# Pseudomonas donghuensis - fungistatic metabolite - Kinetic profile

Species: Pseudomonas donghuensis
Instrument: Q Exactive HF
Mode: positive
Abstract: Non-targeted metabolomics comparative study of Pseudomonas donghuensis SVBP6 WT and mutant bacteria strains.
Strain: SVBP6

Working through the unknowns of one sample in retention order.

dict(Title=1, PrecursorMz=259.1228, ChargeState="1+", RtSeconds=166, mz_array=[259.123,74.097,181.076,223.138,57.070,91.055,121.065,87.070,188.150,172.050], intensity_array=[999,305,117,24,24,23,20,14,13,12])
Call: Likely formula C18H14N2 ([M+H]+, ion C18H15N2+).

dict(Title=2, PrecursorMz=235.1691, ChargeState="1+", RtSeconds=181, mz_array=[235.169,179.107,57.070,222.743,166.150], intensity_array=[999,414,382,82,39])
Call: [M+H]+ of C15H22O2; a weak lead is 3,5-Ditert-butyl-4-hydroxybenzaldehyde, CC(C)(C)c1cc(C=O)cc(C(C)(C)C)c1O or something close to it. Estimated probability 0.52.
Ranked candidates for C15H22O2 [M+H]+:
3,5-Ditert-butyl-4-hydroxybenzaldehyde, CC(C)(C)c1cc(C=O)cc(C(C)(C)C)c1O: 0.47
3,5-Di-tert-butylsalicylaldehyde, CC(C)(C)c1cc(C=O)c(O)c(C(C)(C)C)c1: 0.09
other: 0.44
Peaks:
235.169: precursor
179.107: C11H15O2+ (C4H8 lost)
57.070: C4H9+

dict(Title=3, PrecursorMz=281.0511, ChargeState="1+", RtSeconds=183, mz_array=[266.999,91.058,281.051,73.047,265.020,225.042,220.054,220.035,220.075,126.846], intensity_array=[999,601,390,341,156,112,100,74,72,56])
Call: Likely siloxane background ion. Estimated probability 0.95.

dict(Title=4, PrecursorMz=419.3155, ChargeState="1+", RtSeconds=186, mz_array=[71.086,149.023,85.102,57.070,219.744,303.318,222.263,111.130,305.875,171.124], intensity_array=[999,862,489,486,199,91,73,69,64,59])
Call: Likely formula C26H42O4 ([M+H]+, ion C26H43O4+). Likely class: Benzene and substituted derivatives. Estimated probability 0.96.
Ranked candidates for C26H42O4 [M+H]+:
Diisononyl phthalate, CC(C)CCCCCCOC(=O)c1ccccc1C(=O)OCCCCCCC(C)C: 0.30
Bis(3,5,5-trimethylhexyl) phthalate, CC(CCOC(=O)c1ccccc1C(=O)OCCC(C)CC(C)(C)C)CC(C)(C)C: 0.05
bis(2,4-dimethylheptyl) benzene-1,2-dicarboxylate, CCCC(C)CC(C)COC(=O)c1ccccc1C(=O)OCC(C)CC(C)CCC: 0.03
other: 0.62
Peaks:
149.023: C8H5O3+
85.102: C6H13+
71.086: C5H11+
57.070: C4H9+

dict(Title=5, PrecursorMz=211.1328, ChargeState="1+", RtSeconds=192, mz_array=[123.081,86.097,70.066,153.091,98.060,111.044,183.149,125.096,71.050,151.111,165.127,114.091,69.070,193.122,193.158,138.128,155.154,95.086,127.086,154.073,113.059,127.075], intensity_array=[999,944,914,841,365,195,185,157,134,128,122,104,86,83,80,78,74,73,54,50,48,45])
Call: Neutral losses: CH2O2 to 165.127, C2H4O2 to 151.111. Fragments with one fitting formula: 165.127 C11H17O+, 151.111 C10H15O+, 138.128 C9H16N+, 125.096 C8H13O+, 123.081 C8H11O+, 111.044 C6H7O2+, 95.086 C7H11+, 86.097 C5H12N+, 69.070 C5H9+.

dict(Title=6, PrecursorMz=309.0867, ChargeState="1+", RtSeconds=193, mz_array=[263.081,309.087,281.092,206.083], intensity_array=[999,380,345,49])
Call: [M+H]+ of C17H12N2O4, probably Flazin, O=C(O)c1cc2c([nH]c3ccccc32)c(-c2ccc(CO)o2)n1. Estimated probability 0.76.
Ranked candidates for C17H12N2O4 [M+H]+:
Flazin, O=C(O)c1cc2c([nH]c3ccccc32)c(-c2ccc(CO)o2)n1: 0.76
other: 0.24
Peaks:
309.087: precursor
281.092: C16H13N2O3+ (CO lost)
263.081: C16H11N2O2+ (CH2O2 lost)

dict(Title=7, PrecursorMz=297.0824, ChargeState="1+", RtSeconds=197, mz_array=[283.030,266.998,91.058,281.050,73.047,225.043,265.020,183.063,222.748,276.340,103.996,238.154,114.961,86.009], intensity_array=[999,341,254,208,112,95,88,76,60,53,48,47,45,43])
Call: Likely iron adduct ion: FeC10H25O4S+. Estimated probability 0.68.

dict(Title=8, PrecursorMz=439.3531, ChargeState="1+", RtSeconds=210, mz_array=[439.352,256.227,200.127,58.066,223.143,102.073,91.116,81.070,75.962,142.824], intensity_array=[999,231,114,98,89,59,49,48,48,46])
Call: Ion formula probably C25H47N2O4+. Estimated probability 0.74.
Ranked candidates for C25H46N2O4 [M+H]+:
CC1(C)CC2(CC(C)(C)N1)OC1(CCCCCCCCCCC1)N(CC(O)CO)C2=O: 0.46
other: 0.54
Peaks:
439.352: precursor
256.227: C15H30NO2+
223.143: C12H19N2O2+
200.127: C10H18NO3+
81.070: C6H9+
58.066: C3H8N+

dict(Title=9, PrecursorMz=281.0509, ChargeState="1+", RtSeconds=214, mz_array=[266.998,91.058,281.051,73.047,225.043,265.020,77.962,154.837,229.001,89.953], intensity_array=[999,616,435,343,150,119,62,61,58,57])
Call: Likely siloxane background ion. Estimated probability 0.95.

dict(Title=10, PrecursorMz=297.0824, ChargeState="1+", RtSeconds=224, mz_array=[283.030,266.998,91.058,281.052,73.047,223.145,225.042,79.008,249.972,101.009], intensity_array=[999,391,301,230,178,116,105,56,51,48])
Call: Likely iron adduct ion: FeC10H25O4S+. Estimated probability 0.68.

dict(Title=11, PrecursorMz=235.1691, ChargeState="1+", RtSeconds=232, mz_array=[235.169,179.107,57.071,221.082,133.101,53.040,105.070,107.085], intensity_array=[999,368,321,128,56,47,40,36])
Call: [M+H]+ of C15H22O2, probably 3,5-Ditert-butyl-4-hydroxybenzaldehyde, CC(C)(C)c1cc(C=O)cc(C(C)(C)C)c1O. Estimated probability 0.85.
Ranked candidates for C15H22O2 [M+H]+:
3,5-Ditert-butyl-4-hydroxybenzaldehyde, CC(C)(C)c1cc(C=O)cc(C(C)(C)C)c1O: 0.85
3,5-Di-tert-butylsalicylaldehyde, CC(C)(C)c1cc(C=O)c(O)c(C(C)(C)C)c1: 0.06
other: 0.09
Peaks:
235.169: precursor
179.107: C11H15O2+ (*c1cc(C=O)cc(C(C)(C)C)c1O)
133.101: C10H13+
107.085: C8H11+
105.070: C8H9+
57.071: C4H9+ (*C(C)(C)C)

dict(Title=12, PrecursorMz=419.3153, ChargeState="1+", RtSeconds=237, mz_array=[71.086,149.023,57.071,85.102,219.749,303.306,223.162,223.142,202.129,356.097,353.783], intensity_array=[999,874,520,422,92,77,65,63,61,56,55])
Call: Likely formula C26H42O4 ([M+H]+, ion C26H43O4+). Estimated probability 0.96.
Ranked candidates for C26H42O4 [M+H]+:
Diisononyl phthalate, CC(C)CCCCCCOC(=O)c1ccccc1C(=O)OCCCCCCC(C)C: 0.30
Bis(3,5,5-trimethylhexyl) phthalate, CC(CCOC(=O)c1ccccc1C(=O)OCCC(C)CC(C)(C)C)CC(C)(C)C: 0.05
bis(2,4-dimethylheptyl) benzene-1,2-dicarboxylate, CCCC(C)CC(C)COC(=O)c1ccccc1C(=O)OCC(C)CC(C)CCC: 0.03
other: 0.62
Peaks:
149.023: C8H5O3+
85.102: C6H13+
71.086: C5H11+
57.071: C4H9+

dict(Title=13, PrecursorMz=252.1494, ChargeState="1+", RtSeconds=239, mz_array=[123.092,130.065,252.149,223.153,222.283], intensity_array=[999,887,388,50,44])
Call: Likely formula C16H17N3 ([M+H]+, ion C16H18N3+). Likely class: Indoles and derivatives. Estimated probability 0.82.
Peaks:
252.149: precursor
130.065: C9H8N+
123.092: C7H11N2+

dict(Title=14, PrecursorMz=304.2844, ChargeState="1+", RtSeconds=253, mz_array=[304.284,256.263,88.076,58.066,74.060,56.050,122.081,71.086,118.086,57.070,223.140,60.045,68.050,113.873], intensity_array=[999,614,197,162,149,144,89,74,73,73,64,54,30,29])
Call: [M+H]+ of C17H37NO3; a weak lead is N,N-bis(2-hydroxyethyl)tridecan-1-amine oxide, CCCCCCCCCCCCC[N+]([O-])(CCO)CCO or something close to it. Likely class: Organonitrogen compounds. Estimated probability 0.55.
Ranked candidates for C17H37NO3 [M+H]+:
N,N-bis(2-hydroxyethyl)tridecan-1-amine oxide, CCCCCCCCCCCCC[N+]([O-])(CCO)CCO: 0.55
other: 0.45
Peaks:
304.284: precursor
256.263: C16H34NO+ (CH4O2 lost)
122.081: C4H12NO3+
118.086: C5H12NO2+
88.076: C4H10NO+
74.060: C3H8NO+
71.086: C5H11+
68.050: C4H6N+
60.045: C2H6NO+
58.066: C3H8N+
57.070: C4H9+
56.050: C3H6N+

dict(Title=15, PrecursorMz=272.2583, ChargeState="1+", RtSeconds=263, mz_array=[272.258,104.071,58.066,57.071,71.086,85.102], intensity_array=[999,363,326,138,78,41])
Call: [M+H]+ of C16H33NO2; probably 2-(Dodecyldimethylammonio)acetate, CCCCCCCCCCCC[N+](C)(C)CC(=O)[O-] or a near isomer. Likely class: Carboxylic acids and derivatives. Estimated probability 0.82.
Ranked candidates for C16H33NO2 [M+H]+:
2-(Dodecyldimethylammonio)acetate, CCCCCCCCCCCC[N+](C)(C)CC(=O)[O-]: 0.82
other: 0.18
Peaks:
272.258: precursor
104.071: C4H10NO2+
85.102: C6H13+
71.086: C5H11+
58.066: C3H8N+
57.071: C4H9+

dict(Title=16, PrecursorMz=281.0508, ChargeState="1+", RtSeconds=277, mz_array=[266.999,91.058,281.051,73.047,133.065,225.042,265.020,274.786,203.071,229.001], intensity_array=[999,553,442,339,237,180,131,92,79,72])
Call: Likely siloxane background ion. Estimated probability 0.95.
